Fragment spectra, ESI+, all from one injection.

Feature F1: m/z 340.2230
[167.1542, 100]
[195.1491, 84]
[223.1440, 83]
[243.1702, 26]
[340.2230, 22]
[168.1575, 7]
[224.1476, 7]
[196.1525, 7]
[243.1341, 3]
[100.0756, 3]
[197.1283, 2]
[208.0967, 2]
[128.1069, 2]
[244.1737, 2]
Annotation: Ion formula probably C17H30N3O4+. (p = 0.78). Retention 132 s.
Peak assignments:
  340.2230: precursor
  243.1702: C12H23N2O3+ loss of C5H7NO
  223.1440: C12H19N2O2+
  195.1491: C11H19N2O+
  167.1542: C10H19N2+

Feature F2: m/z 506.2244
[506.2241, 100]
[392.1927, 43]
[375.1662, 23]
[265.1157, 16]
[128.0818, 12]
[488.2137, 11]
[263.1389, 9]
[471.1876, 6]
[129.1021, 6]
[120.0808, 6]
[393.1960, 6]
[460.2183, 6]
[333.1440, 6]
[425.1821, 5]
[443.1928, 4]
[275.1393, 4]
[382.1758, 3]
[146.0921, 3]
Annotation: Ion formula probably C23H32N5O8+. A better scan would help confirm this. (p = 0.74). Retention 133 s.
Peak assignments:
  506.2241: precursor
  488.2137: C23H30N5O7+ loss of H2O
  471.1876: C23H27N4O7+ loss of H2O + NH3
  460.2183: C22H30N5O6+ loss of CH2O2
  443.1928: C22H27N4O6+ loss of CH5NO2
  425.1821: C22H25N4O5+ loss of CH7NO3
  392.1927: C18H26N5O5+
  382.1758: C21H24N3O4+
  375.1662: C18H23N4O5+
  333.1440: C17H21N2O5+
  275.1393: C15H19N2O3+
  263.1389: C14H19N2O3+
  146.0921: C5H12N3O2+
  129.1021: C6H13N2O+
  128.0818: C5H10N3O+
  120.0808: C8H10N+

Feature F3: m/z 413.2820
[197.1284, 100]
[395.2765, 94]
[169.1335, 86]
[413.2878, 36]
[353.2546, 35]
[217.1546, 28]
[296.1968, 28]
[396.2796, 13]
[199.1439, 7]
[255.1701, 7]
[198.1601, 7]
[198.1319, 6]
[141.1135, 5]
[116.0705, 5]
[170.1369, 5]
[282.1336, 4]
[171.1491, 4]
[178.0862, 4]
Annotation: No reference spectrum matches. Formula: undetermined. Low-mass fragments fit 169.1335 C9H17N2O+, 141.1135 C6H13N4+, 116.0705 C5H10NO2+. Retention 134 s.

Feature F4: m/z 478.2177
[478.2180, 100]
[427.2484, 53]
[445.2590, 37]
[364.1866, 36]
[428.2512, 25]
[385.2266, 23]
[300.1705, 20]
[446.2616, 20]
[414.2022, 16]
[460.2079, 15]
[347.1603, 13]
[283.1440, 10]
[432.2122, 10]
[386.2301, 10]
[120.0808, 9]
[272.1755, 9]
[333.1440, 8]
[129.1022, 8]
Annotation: Likely formula C23H31N3O8 ([M+H]+, ion C23H32N3O8+). (p = 0.79). Retention 134 s.
Peak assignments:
  478.2180: precursor
  460.2079: C23H30N3O7+ loss of H2O
  432.2122: C22H30N3O6+ loss of CH2O2
  414.2022: C22H28N3O5+ loss of CH2O2 + H2O
  364.1866: C18H26N3O5+
  347.1603: C18H23N2O5+
  333.1440: C17H21N2O5+
  300.1705: C17H22N3O2+
  283.1440: C17H19N2O2+
  272.1755: C16H22N3O+
  129.1022: C6H13N2O+
  120.0808: C8H10N+

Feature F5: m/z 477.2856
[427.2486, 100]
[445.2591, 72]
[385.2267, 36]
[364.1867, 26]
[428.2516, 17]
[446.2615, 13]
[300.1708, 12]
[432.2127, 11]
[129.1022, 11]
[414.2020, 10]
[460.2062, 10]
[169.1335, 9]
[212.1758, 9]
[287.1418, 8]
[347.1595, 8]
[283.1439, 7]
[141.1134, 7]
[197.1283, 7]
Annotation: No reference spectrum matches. Formula: undetermined. Losses from the precursor: CH4O to 445.2591. Low-mass fragments fit 169.1335 C9H17N2O+, 141.1134 C6H13N4+, 129.1022 C6H13N2O+. Retention 134 s.

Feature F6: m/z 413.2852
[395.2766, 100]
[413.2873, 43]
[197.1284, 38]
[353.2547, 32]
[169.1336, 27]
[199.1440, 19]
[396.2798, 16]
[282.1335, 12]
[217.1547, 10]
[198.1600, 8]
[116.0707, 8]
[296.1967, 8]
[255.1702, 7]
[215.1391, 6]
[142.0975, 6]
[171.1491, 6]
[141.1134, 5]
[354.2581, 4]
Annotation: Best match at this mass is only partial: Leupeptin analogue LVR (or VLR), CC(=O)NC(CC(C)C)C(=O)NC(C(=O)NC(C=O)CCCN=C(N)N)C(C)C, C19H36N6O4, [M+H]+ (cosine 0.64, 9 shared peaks). Tentative formulas, best first: C18H41N2O8+ (score 0.43, explains 65%); C19H37N6O4+ (score 0.36, explains 86%). Low-mass fragments fit 171.1491 C9H19N2O+, 169.1336 C9H17N2O+, 142.0975 C6H12N3O+, 116.0707 C5H10NO2+. Retention 135 s.

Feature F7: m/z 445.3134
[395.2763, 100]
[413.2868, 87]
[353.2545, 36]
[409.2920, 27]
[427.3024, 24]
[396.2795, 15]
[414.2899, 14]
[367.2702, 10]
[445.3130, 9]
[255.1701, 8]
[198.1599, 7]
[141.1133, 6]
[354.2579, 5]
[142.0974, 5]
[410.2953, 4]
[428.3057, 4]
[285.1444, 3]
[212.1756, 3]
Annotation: Ion formula probably C20H41N6O5+. This ion alone may not settle the call. (p = 0.90). Retention 136 s.
Peak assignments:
  445.3130: precursor
  427.3024: C20H39N6O4+ loss of H2O
  413.2868: C19H37N6O4+ loss of CH4O
  409.2920: C20H37N6O3+ loss of 2 H2O
  395.2763: C19H35N6O3+ loss of CH6O2
  367.2702: C19H35N4O3+ loss of CH6N2O2
  353.2545: C18H33N4O3+ loss of C2H8N2O2
  255.1701: C13H23N2O3+
  198.1599: C10H20N3O+
  142.0974: C6H12N3O+
  141.1133: C6H13N4+

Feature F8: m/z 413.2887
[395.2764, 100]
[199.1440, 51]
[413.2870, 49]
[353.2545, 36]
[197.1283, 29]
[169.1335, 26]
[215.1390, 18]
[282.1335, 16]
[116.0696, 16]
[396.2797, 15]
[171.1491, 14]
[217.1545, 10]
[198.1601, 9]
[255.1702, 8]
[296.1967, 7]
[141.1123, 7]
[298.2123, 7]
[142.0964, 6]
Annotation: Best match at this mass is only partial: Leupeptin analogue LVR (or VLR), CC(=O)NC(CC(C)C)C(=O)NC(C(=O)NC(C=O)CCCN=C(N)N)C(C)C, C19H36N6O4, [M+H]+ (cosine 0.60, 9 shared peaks). Formula: undetermined. Low-mass fragments fit 171.1491 C9H19N2O+, 169.1335 C9H17N2O+. Retention 136 s.

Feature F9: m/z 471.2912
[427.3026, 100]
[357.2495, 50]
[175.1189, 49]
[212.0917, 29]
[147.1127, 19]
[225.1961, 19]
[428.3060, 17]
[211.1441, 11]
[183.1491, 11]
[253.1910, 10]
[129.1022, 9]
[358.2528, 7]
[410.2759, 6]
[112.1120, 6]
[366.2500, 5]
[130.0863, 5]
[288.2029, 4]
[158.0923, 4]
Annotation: Ion formula probably C20H43N2O10+. This ion alone may not settle the call. (p = 0.71). Retention 137 s.
Peak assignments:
  427.3026: C19H43N2O8+ loss of CO2
  410.2759: C19H40NO8+ loss of CH3NO2
  366.2500: C17H36NO7+
  253.1910: C14H25N2O2+
  225.1961: C13H25N2O+
  212.0917: C10H14NO4+
  211.1441: C11H19N2O2+
  183.1491: C10H19N2O+
  147.1127: C6H15N2O2+
  130.0863: C6H12NO2+
  129.1022: C6H13N2O+
  112.1120: C7H14N+

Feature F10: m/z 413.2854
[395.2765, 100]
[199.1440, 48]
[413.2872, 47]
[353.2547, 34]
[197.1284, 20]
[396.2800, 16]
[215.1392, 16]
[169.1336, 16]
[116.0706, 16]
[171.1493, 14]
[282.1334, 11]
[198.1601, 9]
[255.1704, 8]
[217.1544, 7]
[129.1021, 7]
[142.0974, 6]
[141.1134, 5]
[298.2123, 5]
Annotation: [M+H]+ of C19H36N6O4; a weak lead is Leupeptin analogue LVR (or VLR), CC(=O)NC(CC(C)C)C(=O)NC(C(=O)NC(C=O)CCCN=C(N)N)C(C)C or something close to it. A better scan would help confirm this. (p = 0.58). Retention 138 s.
Candidates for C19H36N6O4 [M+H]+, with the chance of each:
  Leupeptin analogue LVR (or VLR), CC(=O)NC(CC(C)C)C(=O)NC(C(=O)NC(C=O)CCCN=C(N)N)C(C)C 0.30
  CC(=O)NC(CC(C)C)C(=O)NC(C(=O)NC1CCCN(C(=N)N)C1O)C(C)C 0.05
  CC(=O)NC(C(=O)NC(CC(C)C)C(=O)NC(C=O)CCCN=C(N)N)C(C)C 0.05
  something else 0.60
Peak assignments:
  413.2872: precursor
  395.2765: C19H35N6O3+ loss of H2O
  353.2547: C18H33N4O3+ loss of CH4N2O
  298.2123: C15H28N3O3+
  282.1334: C12H18N4O4+•
  255.1704: C13H23N2O3+
  217.1544: C10H21N2O3+
  215.1392: C10H19N2O3+
  199.1440: C10H19N2O2+
  198.1601: C10H20N3O+
  197.1284: C10H17N2O2+
  171.1493: C9H19N2O+
  169.1336: C9H17N2O+
  142.0974: C6H12N3O+
  141.1134: C6H13N4+
  129.1021: C6H13N2O+
  116.0706: C5H10NO2+

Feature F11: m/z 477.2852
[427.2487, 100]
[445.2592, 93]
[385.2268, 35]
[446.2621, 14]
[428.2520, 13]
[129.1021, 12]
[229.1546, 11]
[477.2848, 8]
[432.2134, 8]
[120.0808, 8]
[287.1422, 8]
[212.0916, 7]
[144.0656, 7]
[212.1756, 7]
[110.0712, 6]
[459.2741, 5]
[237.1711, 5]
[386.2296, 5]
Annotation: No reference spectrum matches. Tentative formulas, best first: C28H37N4O3+ (score 0.14, explains 82%). Losses from the precursor: CH4O to 445.2592. Low-mass fragments fit 144.0656 C6H10NO3+, 129.1021 C6H13N2O+, 120.0808 C8H10N+, 110.0712 C5H8N3+. Retention 140 s.

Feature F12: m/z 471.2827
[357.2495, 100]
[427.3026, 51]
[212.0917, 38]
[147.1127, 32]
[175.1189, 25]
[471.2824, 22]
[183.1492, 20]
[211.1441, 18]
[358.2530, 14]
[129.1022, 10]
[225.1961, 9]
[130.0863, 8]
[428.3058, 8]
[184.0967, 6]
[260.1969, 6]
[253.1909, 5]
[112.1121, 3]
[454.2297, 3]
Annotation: Likely formula C22H38N4O7 ([M+H]+, ion C22H39N4O7+). (p = 0.80). Retention 140 s.
Peak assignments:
  471.2824: precursor
  357.2495: C17H33N4O4+
  260.1969: C12H26N3O3+
  253.1909: C14H25N2O2+
  225.1961: C13H25N2O+
  212.0917: C10H14NO4+
  211.1441: C11H19N2O2+
  184.0967: C9H14NO3+
  183.1492: C10H19N2O+
  175.1189: C6H15N4O2+
  147.1127: C6H15N2O2+
  130.0863: C6H12NO2+
  129.1022: C6H13N2O+

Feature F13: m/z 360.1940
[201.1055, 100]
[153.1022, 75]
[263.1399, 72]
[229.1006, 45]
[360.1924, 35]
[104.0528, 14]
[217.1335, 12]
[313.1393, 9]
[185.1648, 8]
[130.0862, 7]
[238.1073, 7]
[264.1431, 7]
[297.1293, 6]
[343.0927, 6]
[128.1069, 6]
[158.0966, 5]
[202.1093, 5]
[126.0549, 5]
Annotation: Likely formula C16H29N3O4S ([M+H]+, ion C16H30N3O4S+). (p = 0.84). Retention 142 s.
Peak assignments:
  360.1924: precursor
  263.1399: C14H19N2O3+ loss of C2H11NOS
  238.1073: C12H16NO4+
  229.1006: C10H17N2O2S+
  217.1335: C13H17N2O+
  201.1055: C9H17N2OS+
  185.1648: C10H21N2O+
  158.0966: C11H12N+
  153.1022: C8H13N2O+
  130.0862: C6H12NO2+
  128.1069: C7H14NO+
  126.0549: C6H8NO2+
  104.0528: C4H10NS+

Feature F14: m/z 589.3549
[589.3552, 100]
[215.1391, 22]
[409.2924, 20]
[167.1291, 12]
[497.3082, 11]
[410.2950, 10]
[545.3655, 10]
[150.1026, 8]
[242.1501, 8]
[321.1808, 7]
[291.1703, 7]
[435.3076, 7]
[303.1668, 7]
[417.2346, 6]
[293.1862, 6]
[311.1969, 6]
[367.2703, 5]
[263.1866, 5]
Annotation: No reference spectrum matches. Tentative formulas, best first: C26H49N6O9+ (score 0.77, explains 94%). Top candidate: [M+H]+ of C26H48N6O9. Under C26H49N6O9+: fragments: 545.3655 C25H49N6O7+, 497.3082 C23H41N6O6+, 417.2346 C18H33N4O7+, 321.1808 C17H25N2O4+, 303.1668 C12H23N4O5+, 293.1862 C16H25N2O3+, 291.1703 C16H23N2O3+, 263.1866 C14H23N4O+, 242.1501 C11H20N3O3+, 215.1391 C10H19N2O3+, 167.1291 C8H15N4+, 150.1026 C8H12N3+. Losses from the precursor: CO2 to 545.3655, C6H12O6 to 409.2924. Retention 146 s.

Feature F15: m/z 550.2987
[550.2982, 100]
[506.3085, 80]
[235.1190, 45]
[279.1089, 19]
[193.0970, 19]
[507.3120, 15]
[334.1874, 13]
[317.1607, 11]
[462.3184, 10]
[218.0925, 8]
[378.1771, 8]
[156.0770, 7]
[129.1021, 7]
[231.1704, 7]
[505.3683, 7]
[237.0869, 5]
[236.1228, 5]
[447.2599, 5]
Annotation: Ion formula probably C25H40N7O7+. (p = 0.65). Retention 146 s.
Peak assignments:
  550.2982: precursor
  506.3085: C24H40N7O5+ loss of CO2
  462.3184: C23H40N7O3+ loss of C2O4
  447.2599: C23H35N4O5+
  378.1771: C17H24N5O5+
  279.1089: C12H15N4O4+
  237.0869: C11H13N2O4+
  235.1190: C11H15N4O2+
  231.1704: C11H23N2O3+
  218.0925: C11H12N3O2+
  193.0970: C10H13N2O2+
  156.0770: C6H10N3O2+
  129.1021: C6H13N2O+

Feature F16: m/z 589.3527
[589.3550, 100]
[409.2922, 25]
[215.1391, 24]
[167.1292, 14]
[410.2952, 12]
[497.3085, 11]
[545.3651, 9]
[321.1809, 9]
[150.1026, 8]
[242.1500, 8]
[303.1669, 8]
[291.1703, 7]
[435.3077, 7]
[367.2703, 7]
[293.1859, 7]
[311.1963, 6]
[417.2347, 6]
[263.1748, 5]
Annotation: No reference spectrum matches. Formula: undetermined. Low-mass fragments fit 167.1292 C8H15N4+, 150.1026 C8H12N3+. Retention 146 s.

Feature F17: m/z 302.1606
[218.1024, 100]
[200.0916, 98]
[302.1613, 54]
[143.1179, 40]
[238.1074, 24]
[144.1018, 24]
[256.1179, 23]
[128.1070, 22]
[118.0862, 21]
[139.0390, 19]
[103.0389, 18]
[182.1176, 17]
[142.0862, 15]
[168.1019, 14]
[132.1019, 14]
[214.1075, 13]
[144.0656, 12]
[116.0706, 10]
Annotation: Ion formula probably C14H24NO6+. A better scan would help confirm this. (p = 0.87). Retention 147 s.
Peak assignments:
  302.1613: precursor
  256.1179: C12H18NO5+ loss of C2H6O
  238.1074: C12H16NO4+ loss of C2H8O2
  218.1024: C9H16NO5+ loss of C5H8O
  214.1075: C10H16NO4+ loss of C4H8O2
  200.0916: C9H14NO4+
  182.1176: C10H16NO2+
  168.1019: C9H14NO2+
  144.1018: C7H14NO2+
  144.0656: C6H10NO3+
  142.0862: C7H12NO2+
  139.0390: C7H7O3+
  132.1019: C6H14NO2+
  128.1070: C7H14NO+
  118.0862: C5H12NO2+
  116.0706: C5H10NO2+
  103.0389: C4H7O3+

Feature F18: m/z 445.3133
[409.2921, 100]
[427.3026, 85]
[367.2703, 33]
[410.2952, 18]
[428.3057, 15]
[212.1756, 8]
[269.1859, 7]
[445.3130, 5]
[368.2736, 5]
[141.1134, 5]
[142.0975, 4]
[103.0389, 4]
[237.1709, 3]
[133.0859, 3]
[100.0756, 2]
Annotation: Ion formula probably C20H41N6O5+. This ion alone may not settle the call. (p = 0.87). Retention 147 s.
Peak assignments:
  445.3130: precursor
  427.3026: C20H39N6O4+ loss of H2O
  409.2921: C20H37N6O3+ loss of 2 H2O
  367.2703: C19H35N4O3+ loss of CH6N2O2
  269.1859: C14H25N2O3+
  212.1756: C11H22N3O+
  142.0975: C6H12N3O+
  141.1134: C6H13N4+

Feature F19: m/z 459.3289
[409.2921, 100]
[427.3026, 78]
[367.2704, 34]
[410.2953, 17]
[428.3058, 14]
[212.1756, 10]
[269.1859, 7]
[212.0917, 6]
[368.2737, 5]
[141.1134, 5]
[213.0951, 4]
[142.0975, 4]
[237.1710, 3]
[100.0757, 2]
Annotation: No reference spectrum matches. Formula: undetermined. Losses from the precursor: CH4O to 427.3026. Retention 149 s.

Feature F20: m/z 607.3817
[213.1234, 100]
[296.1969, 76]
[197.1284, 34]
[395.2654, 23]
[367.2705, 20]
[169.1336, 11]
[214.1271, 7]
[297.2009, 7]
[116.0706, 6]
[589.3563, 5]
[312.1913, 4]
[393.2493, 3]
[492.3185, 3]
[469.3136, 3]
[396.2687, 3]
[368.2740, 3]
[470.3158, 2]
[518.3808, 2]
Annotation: [M+H]+ of C30H50N6O7; a weak lead is CC(C)C(NC(=O)C1CCCN1)C(=O)NC(C(=O)NC(C(=O)N1CCCC1C(=O)N1CCCC1C(=O)O)C(C)C)C(C)C or something close to it. Class: Polypeptides. (p = 0.65). Retention 149 s.
Candidates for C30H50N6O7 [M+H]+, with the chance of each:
  CC(C)C(NC(=O)C1CCCN1)C(=O)NC(C(=O)NC(C(=O)N1CCCC1C(=O)N1CCCC1C(=O)O)C(C)C)C(C)C 0.65
  CC(C)C(N)C(=O)N1CCCC1C(=O)NC(C(=O)NC(C(=O)N1CCCC1C(=O)N1CCCC1C(=O)O)C(C)C)C(C)C (in silico) 0.04
  something else 0.31
Peak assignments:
  395.2654: C20H35N4O4+
  296.1969: C15H26N3O3+
  213.1234: C10H17N2O3+
  197.1284: C10H17N2O2+
  169.1336: C9H17N2O+
  116.0706: C5H10NO2+

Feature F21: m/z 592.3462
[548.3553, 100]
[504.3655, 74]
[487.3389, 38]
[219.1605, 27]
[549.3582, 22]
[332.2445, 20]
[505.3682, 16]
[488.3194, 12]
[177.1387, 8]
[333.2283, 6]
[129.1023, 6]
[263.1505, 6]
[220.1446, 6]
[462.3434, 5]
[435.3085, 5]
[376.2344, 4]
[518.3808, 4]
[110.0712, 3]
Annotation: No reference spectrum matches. Formula: undetermined. Losses from the precursor: CO2 to 548.3553. Low-mass fragments fit 129.1023 C6H13N2O+. Retention 150 s.

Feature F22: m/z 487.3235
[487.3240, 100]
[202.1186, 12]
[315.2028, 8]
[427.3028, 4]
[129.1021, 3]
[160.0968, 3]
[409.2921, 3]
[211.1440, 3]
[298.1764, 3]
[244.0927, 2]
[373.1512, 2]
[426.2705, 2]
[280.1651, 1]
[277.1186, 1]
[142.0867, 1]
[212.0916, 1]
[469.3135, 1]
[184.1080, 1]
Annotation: Likely formula C22H42N6O6 ([M+H]+, ion C22H43N6O6+). (p = 0.79). Retention 153 s.
Peak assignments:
  487.3240: precursor
  469.3135: C22H41N6O5+ loss of H2O
  427.3028: C20H39N6O4+ loss of C2H4O2
  426.2705: C20H36N5O5+ loss of C2H7NO
  409.2921: C20H37N6O3+ loss of C2H6O3
  315.2028: C14H27N4O4+
  298.1764: C14H24N3O4+
  280.1651: C14H22N3O3+
  244.0927: C9H14N3O5+
  212.0916: C10H14NO4+
  211.1440: C11H19N2O2+
  202.1186: C8H16N3O3+
  184.1080: C8H14N3O2+
  160.0968: C7H14NO3+
  142.0867: C7H12NO2+
  129.1021: C6H13N2O+

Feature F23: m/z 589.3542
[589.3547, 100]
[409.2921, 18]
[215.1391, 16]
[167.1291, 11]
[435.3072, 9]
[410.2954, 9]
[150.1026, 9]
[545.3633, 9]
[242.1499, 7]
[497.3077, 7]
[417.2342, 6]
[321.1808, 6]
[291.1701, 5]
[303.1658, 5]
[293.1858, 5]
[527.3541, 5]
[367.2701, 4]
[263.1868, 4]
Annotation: Ion formula probably C26H49N6O9+. A better scan would help confirm this. (p = 0.71). Retention 153 s.
Candidates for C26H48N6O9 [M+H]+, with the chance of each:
  CC(=O)N(O)CCCCCNC(=O)CCC(=O)N(O)CCCCCNC(=O)CCC(=O)N(O)CCCCCNC=O 0.09
  CC(=O)NCCCCN(O)C(=O)CCC(=O)NCCCCCN(O)C(=O)CCC(=O)NCCCCCN(O)C(C)=O (in silico) 0.03
  something else 0.88
Peak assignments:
  589.3547: precursor
  527.3541: C25H47N6O6+ loss of CH2O3
  497.3077: C23H41N6O6+ loss of C3H8O3
  417.2342: C18H33N4O7+
  409.2921: C20H37N6O3+
  303.1658: C12H23N4O5+
  293.1858: C16H25N2O3+
  291.1701: C16H23N2O3+
  263.1868: C14H23N4O+
  242.1499: C11H20N3O3+
  215.1391: C10H19N2O3+
  167.1291: C8H15N4+
  150.1026: C8H12N3+

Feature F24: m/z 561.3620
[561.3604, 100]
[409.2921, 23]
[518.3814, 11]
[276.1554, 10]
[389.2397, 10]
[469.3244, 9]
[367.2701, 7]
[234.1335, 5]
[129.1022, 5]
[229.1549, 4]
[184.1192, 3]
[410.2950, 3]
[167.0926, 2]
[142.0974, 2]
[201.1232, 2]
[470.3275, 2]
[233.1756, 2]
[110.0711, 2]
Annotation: Likely formula C25H48N6O8 ([M+H]+, ion C25H49N6O8+). A better scan would help confirm this. (p = 0.80). Retention 154 s.
Peak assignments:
  561.3604: precursor
  469.3244: C20H45N4O8+ loss of C5H4N2
  389.2397: C17H33N4O6+
  276.1554: C11H22N3O5+
  234.1335: C10H20NO5+
  229.1549: C11H21N2O3+
  201.1232: C9H17N2O3+
  184.1192: C7H14N5O+
  167.0926: C7H11N4O+
  142.0974: C6H12N3O+
  129.1022: C6H13N2O+
  110.0711: C5H8N3+

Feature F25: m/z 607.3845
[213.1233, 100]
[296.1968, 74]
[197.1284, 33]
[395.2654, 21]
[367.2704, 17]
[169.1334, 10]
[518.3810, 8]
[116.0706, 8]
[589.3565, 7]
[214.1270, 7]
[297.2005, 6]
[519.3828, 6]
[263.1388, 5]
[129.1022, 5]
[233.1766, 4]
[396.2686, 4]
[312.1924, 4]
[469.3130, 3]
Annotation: [M+H]+ of C30H50N6O7; a weak lead is CC(C)C(NC(=O)C1CCCN1)C(=O)NC(C(=O)NC(C(=O)N1CCCC1C(=O)N1CCCC1C(=O)O)C(C)C)C(C)C or something close to it. Class: Polypeptides. (p = 0.64). Retention 155 s.
Candidates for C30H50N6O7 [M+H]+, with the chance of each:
  CC(C)C(NC(=O)C1CCCN1)C(=O)NC(C(=O)NC(C(=O)N1CCCC1C(=O)N1CCCC1C(=O)O)C(C)C)C(C)C 0.64
  CC(C)C(N)C(=O)N1CCCC1C(=O)NC(C(=O)NC(C(=O)N1CCCC1C(=O)N1CCCC1C(=O)O)C(C)C)C(C)C (in silico) 0.04
  something else 0.32
Peak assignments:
  395.2654: C20H35N4O4+
  296.1968: C15H26N3O3+
  263.1388: C14H19N2O3+
  233.1766: C13H21N4+
  213.1233: C10H17N2O3+
  197.1284: C10H17N2O2+
  169.1334: C9H17N2O+
  129.1022: C6H13N2O+
  116.0706: C5H10NO2+

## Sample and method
Species: Streptomyces sp. BK038
Acquired on: Q Exactive
Extract: methanol-water (1:1)
Material: culture supernatant
Method: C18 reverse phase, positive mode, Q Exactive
Medium: R2A
Strain: Streptomyces sp. BK038
Study: Populus trees 153 microbial isolates
